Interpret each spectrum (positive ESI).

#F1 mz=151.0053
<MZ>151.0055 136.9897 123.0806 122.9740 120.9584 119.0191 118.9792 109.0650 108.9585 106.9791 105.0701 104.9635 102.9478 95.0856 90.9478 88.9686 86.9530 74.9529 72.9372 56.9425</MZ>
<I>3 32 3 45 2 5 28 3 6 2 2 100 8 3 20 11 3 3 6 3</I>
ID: Likely inorganic or metal-containing ion. Confidence 0.80. It comes off at 13.1 min.

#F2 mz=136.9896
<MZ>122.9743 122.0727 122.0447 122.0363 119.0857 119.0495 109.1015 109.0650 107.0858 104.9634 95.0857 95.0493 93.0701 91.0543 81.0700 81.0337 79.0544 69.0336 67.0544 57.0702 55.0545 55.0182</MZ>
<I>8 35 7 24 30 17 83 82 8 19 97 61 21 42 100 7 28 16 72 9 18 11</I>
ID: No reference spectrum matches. No formula scored well. Precursor loses CH4O to 104.9634. Small ions: 55.0182 C3H3O+. It comes off at 13.1 min.

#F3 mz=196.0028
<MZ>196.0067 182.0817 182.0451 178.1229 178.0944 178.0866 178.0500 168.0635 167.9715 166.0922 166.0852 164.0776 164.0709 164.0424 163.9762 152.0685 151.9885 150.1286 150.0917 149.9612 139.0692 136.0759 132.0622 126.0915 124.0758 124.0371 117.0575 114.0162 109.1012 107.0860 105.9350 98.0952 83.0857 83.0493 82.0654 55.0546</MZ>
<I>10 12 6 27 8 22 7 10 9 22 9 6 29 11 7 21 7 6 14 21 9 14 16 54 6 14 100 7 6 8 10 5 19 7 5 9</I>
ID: Likely iron adduct ion: FeC4H12O5+. This scan alone may not settle the call. Confidence 0.95. It comes off at 13.2 min.

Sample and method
MS platform: Q Exactive HF
Sample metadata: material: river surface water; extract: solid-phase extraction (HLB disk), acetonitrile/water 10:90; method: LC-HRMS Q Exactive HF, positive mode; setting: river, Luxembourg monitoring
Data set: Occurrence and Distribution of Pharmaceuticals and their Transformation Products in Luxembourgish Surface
